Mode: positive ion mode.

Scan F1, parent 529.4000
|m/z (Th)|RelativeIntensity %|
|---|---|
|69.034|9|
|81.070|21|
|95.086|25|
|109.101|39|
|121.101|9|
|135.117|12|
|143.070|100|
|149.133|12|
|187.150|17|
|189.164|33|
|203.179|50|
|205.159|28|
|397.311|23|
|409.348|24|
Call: Fragments with one fitting formula: 149.133 C11H17+, 135.117 C10H15+, 121.101 C9H13+, 109.101 C8H13+, 95.086 C7H11+, 81.070 C6H9+. Formula candidates: C32H53N2O4+ 0.35. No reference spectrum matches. Retention 301 s.

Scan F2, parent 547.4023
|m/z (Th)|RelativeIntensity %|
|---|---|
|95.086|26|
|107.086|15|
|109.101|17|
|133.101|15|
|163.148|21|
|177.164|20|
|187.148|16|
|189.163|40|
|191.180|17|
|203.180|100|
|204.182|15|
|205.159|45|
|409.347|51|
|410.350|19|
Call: Likely formula C33H54O6 ([M+H]+, ion C33H55O6+). Likely class: Prenol lipids. This scan alone may not settle the call. Retention 302 s.

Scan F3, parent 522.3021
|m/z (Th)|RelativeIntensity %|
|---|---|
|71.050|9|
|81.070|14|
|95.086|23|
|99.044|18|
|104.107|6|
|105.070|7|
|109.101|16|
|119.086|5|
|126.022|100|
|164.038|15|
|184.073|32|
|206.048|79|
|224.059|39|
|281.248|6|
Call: Fragments with one fitting formula: 119.086 C9H11+, 109.101 C8H13+, 105.070 C8H9+, 104.107 C5H14NO+, 95.086 C7H11+, 81.070 C6H9+, 71.050 C4H7O+. Formula: undetermined. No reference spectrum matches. Retention 302 s.

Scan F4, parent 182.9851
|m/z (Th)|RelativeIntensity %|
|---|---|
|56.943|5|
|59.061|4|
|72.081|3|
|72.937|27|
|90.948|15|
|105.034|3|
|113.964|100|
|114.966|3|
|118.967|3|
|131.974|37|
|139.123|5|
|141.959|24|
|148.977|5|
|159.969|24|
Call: Reads as inorganic or metal-containing ion. Retention 303 s.

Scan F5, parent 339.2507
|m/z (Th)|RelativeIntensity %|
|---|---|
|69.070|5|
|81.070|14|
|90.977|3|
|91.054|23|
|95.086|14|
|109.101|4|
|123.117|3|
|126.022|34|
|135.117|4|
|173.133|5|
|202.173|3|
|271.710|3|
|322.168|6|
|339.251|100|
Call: Main product ions: 95.086 C7H11+, 91.054 C7H7+, 81.070 C6H9+. Tentative composition C18H36NaO4+. Retention 305 s.

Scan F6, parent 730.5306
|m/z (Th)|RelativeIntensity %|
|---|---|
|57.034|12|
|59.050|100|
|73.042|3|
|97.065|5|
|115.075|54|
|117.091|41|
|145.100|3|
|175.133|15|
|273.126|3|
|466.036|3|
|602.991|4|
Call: Peaks explained: 115.075 C6H11O2+, 59.050 C3H7O+. Tentative composition C36H76NO13+. Retention 307 s.
Candidates for C36H72O13 [M+NH4]+, with the chance of each: CC(O)COC(C)COC(C)COC(C)COC(C)COC(C)COC(C)COC(C)COC(C)COC(C)COC(C)COCC1CO1 (in silico) (0.12); something else (0.88)

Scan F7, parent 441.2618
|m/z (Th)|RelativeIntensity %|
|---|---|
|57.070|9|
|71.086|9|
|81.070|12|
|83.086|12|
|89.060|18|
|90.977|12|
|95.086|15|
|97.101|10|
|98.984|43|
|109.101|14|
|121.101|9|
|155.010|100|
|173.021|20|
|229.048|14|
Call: Peaks explained: 155.010 C3H8O5P+, 98.984 H4O4P+. A weak lead: LPG O-14:1, C20H41O8P, [M+H]+. Retention 308 s.

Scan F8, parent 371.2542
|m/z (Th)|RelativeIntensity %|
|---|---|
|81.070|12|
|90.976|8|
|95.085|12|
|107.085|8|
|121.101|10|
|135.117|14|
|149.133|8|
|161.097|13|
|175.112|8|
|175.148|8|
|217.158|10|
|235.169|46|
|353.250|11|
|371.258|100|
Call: Fragments with one fitting formula: 149.133 C11H17+, 135.117 C10H15+, 121.101 C9H13+, 107.085 C8H11+, 95.085 C7H11+, 81.070 C6H9+. Formula candidates: C19H35N2O5+ 0.32. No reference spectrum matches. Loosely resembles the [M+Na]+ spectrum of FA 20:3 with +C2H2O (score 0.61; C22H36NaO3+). Retention 309 s.

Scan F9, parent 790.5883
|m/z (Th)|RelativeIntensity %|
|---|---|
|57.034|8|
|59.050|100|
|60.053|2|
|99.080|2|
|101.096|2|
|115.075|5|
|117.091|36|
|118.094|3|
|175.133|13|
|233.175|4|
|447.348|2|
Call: Assigned ions: 175.133 C9H19O3+, 117.091 C6H13O2+, 115.075 C6H11O2+, 59.050 C3H7O+, 57.034 C3H5O+. [M+NH4]+ of C39H80O14, probably CC(O)COC(C)COC(C)COC(C)COC(C)COC(C)COC(C)COC(C)COC(C)COC(C)COC(C)COC(C)COC(C)CO. Likely class: Organooxygen compounds. Retention 309 s.
Candidates for C39H80O14 [M+NH4]+, with the chance of each: CC(O)COC(C)COC(C)COC(C)COC(C)COC(C)COC(C)COC(C)COC(C)COC(C)COC(C)COC(C)COC(C)CO (0.77); something else (0.23)

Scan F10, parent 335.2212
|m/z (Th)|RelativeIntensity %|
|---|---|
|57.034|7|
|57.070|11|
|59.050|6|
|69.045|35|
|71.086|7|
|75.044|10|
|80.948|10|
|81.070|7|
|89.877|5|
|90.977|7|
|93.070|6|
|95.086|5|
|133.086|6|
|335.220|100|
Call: Fragments: 75.044 C3H7O2+, 57.070 C4H9+. Tentative composition C20H31O4+. Retention 310 s.
Candidates for C20H30O4 [M+H]+, with the chance of each: (2-propanoyloxyphenyl) 9-methyldecanoate, CCC(=O)Oc1ccccc1OC(=O)CCCCCCCC(C)C (0.08); (4-propanoyloxyphenyl) 9-methyldecanoate, CCC(=O)Oc1ccc(OC(=O)CCCCCCCC(C)C)cc1 (0.06); (2-propanoyloxyphenyl) undecanoate, CCCCCCCCCCC(=O)Oc1ccccc1OC(=O)CC (0.04); something else (0.82)

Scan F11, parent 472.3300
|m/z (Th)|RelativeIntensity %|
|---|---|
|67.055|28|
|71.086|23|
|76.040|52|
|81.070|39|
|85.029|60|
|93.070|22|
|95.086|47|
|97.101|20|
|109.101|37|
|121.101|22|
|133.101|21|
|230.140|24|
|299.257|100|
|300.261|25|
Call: Tentative composition C25H46NO7+. The call may need more than this one scan. Retention 310 s.

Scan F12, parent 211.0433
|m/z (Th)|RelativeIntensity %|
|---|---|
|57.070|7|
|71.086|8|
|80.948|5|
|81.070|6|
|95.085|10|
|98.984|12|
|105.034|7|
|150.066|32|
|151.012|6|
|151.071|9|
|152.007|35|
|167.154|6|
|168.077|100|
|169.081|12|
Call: Fragments with one fitting formula: 81.070 C6H9+, 57.070 C4H9+. Formula: undetermined. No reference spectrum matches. Retention 310 s.

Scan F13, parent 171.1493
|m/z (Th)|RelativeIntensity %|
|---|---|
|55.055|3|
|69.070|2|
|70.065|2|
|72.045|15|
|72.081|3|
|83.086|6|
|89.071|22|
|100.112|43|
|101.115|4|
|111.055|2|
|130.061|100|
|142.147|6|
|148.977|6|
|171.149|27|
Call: Fragment formulas: 100.112 C6H14N+, 89.071 C3H9N2O+. Likely formula C9H18N2O ([M+H]+, ion C9H19N2O+). Retention 311 s.

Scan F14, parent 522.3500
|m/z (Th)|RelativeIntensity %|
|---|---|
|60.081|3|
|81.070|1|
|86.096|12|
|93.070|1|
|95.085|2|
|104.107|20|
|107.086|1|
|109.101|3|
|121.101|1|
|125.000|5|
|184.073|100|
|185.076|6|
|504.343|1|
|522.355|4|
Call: Fragments with one fitting formula: 104.107 C5H14NO+, 86.096 C5H12N+. Formula: undetermined. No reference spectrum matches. Retention 311 s.

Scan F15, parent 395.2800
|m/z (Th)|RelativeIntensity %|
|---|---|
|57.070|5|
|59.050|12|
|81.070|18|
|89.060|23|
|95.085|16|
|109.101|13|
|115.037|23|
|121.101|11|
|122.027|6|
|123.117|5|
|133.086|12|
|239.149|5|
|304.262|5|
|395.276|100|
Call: Tentative composition C23H40NO2S+. What was isolated is the M+1 isotope of that ion. Retention 311 s.

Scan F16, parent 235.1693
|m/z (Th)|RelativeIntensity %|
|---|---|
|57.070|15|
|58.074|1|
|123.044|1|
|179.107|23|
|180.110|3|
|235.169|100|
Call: Precursor loses C4H8 to 179.107. Fragments: 179.107 C11H15O2+, 57.070 C4H9+. [M+H]+ of C15H22O2, probably 3,5-Ditert-butyl-4-hydroxybenzaldehyde, CC(C)(C)c1cc(C=O)cc(C(C)(C)C)c1O. Retention 313 s.
Candidates for C15H22O2 [M+H]+, with the chance of each: 3,5-Ditert-butyl-4-hydroxybenzaldehyde, CC(C)(C)c1cc(C=O)cc(C(C)(C)C)c1O (0.88); 3,5-Di-tert-butylsalicylaldehyde, CC(C)(C)c1cc(C=O)c(O)c(C(C)(C)C)c1 (0.06); something else (0.06)

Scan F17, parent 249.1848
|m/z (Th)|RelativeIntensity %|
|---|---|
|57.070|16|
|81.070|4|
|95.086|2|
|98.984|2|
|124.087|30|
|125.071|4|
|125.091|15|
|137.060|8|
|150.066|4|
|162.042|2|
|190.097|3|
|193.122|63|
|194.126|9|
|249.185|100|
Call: Precursor loses C4H8 to 193.122. Fragments: 193.122 C12H17O2+, 57.070 C4H9+. [M+H]+ of C16H24O2, probably 3',5'-Bis(tert-butyl)-4'-hydroxyacetophenone, CC(=O)c1cc(C(C)(C)C)c(O)c(C(C)(C)C)c1. Retention 313 s.
Candidates for C16H24O2 [M+H]+, with the chance of each: 3',5'-Bis(tert-butyl)-4'-hydroxyacetophenone, CC(=O)c1cc(C(C)(C)C)c(O)c(C(C)(C)C)c1 (0.71); methyl 3,5-ditert-butylbenzoate, COC(=O)c1cc(C(C)(C)C)cc(C(C)(C)C)c1 (0.06); 3,5-ditert-butyl-2-methoxybenzaldehyde, COc1c(C=O)cc(C(C)(C)C)cc1C(C)(C)C (0.04); something else (0.19)

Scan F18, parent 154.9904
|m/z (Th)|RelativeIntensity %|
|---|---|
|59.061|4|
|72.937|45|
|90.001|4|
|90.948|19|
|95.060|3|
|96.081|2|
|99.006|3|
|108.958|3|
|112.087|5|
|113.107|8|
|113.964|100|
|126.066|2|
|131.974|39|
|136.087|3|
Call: Reads as inorganic or metal-containing ion. Retention 314 s.

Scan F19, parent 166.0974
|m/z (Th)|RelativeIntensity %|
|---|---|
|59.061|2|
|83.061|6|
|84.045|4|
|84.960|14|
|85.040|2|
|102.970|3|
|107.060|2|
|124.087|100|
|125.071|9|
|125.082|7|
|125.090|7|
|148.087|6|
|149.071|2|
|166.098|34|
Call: Precursor loses C2H2O to 124.087. Likely formula C8H11N3O ([M+H]+, ion C8H12N3O+). Retention 314 s.
Candidates for C8H11N3O [M+H]+, with the chance of each: N-(2,4-diaminophenyl)acetamide, CC(=O)Nc1ccc(N)cc1N (0.08); CC(=O)Nc1cnc(C)nc1C (in silico) (0.05); N-(2,5-dimethylpyrimidin-4-yl)acetamide, CC(=O)Nc1nc(C)ncc1C (in silico) (0.03); something else (0.84)

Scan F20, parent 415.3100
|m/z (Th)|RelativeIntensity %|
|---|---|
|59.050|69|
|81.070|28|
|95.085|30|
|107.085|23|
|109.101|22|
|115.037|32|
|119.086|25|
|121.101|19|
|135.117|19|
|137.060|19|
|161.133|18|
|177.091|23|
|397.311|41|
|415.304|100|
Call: Fragments with one fitting formula: 135.117 C10H15+, 121.101 C9H13+, 119.086 C9H11+, 109.101 C8H13+, 107.085 C8H11+, 95.085 C7H11+, 81.070 C6H9+, 59.050 C3H7O+. Formula: undetermined. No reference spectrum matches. Retention 315 s.

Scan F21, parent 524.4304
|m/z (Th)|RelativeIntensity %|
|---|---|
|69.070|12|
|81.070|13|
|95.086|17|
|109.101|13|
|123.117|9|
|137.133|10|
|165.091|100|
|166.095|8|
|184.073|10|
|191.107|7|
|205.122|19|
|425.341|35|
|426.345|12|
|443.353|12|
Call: Assigned ions: 425.341 C29H45O2+, 165.091 C10H13O2+. Likely formula C31H54O5 ([M+NH4]+, ion C31H58NO5+). Retention 315 s.

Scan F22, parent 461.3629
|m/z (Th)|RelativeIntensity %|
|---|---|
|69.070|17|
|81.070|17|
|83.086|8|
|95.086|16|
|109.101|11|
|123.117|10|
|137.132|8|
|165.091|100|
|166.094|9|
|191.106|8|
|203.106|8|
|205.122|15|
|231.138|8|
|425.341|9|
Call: Assigned ions: 165.091 C10H13O2+, 81.070 C6H9+, 69.070 C5H9+. [M+H]+ of C29H48O4; a weak lead is 13'-carboxy-alpha-tocopherol, Cc1c(C)c2c(c(C)c1O)CCC(C)(CCCC(C)CCCC(C)CCCC(C)C(=O)O)O2 or something close to it. Likely class: Prenol lipids. Retention 316 s.
Candidates for C29H48O4 [M+H]+, with the chance of each: 13'-carboxy-alpha-tocopherol, Cc1c(C)c2c(c(C)c1O)CCC(C)(CCCC(C)CCCC(C)CCCC(C)C(=O)O)O2 (0.53); something else (0.47)

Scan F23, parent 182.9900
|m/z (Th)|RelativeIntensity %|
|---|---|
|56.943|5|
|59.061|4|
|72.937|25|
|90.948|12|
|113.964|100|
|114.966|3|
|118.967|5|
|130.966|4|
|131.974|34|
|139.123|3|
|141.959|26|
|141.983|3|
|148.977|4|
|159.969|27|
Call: Reads as inorganic or metal-containing ion. Retention 316 s.

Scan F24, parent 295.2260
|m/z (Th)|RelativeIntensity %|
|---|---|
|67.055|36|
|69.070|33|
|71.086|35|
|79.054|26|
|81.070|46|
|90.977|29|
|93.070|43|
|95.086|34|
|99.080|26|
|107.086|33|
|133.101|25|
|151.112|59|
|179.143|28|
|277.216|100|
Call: Precursor loses H2O to 277.216. Fragments: 277.216 C18H29O2+, 151.112 C10H15O+. Likely formula C18H30O3 ([M+H]+, ion C18H31O3+). Likely class: Fatty Acyls. Retention 316 s.

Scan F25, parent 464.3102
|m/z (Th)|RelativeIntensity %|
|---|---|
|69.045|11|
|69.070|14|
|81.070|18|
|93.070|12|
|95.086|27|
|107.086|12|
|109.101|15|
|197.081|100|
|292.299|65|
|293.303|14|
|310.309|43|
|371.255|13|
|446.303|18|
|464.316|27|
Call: Tentative composition C23H47NO6P+. Likely class: Glycerophospholipids. This scan alone may not settle the call. Retention 317 s.

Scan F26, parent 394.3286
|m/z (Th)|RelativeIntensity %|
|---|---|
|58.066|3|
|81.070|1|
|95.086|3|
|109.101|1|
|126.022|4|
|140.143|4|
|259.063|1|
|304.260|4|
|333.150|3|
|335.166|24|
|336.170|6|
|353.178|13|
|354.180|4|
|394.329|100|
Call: The ion is C22H45NNaO3+. This ion alone may not settle the call. Retention 317 s.

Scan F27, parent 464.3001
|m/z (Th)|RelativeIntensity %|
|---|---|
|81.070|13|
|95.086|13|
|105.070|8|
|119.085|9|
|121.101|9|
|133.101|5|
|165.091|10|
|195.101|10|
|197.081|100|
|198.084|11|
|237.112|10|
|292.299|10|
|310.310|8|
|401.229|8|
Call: Fragment formulas: 292.299 C20H38N+, 197.081 C10H13O4+, 195.101 C11H15O3+, 165.091 C10H13O2+, 95.086 C7H11+, 81.070 C6H9+. Likely formula C26H38O6 ([M+NH4]+, ion C26H42NO6+). Retention 318 s.

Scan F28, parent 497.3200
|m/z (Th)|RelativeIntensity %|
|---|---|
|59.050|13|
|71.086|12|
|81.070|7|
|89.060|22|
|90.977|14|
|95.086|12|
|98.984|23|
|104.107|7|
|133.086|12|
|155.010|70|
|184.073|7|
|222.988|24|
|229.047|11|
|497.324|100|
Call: A weak lead: LPG O-18:1, C24H49O8P, [M+H]+. This scan alone may not settle the call. Retention 319 s.

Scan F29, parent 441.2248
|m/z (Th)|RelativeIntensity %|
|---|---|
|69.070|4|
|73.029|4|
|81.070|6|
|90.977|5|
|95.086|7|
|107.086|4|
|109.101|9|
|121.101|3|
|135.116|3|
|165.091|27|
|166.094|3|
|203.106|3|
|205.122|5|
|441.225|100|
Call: Main product ions: 165.091 C10H13O2+, 109.101 C8H13+, 95.086 C7H11+. Tentative composition C24H34NaO6+. Retention 319 s.

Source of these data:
Source: Mus musculus
MS platform: Q Exactive
Preparation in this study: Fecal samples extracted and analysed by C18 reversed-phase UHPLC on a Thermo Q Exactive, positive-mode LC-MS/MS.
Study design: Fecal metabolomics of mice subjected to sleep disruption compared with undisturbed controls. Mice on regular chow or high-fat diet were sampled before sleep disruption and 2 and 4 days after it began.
Time: day 4 of sleep disruption
Material: feces
Strain: C57BL/6N
Method: C18 RP UHPLC, Q Exactive, positive mode
Latitude and longitude as deposited: 42.06 N, 87.67 W
Medium: high-fat diet
Treatment: sleep disruption
Dataset: ONR MouseStudy
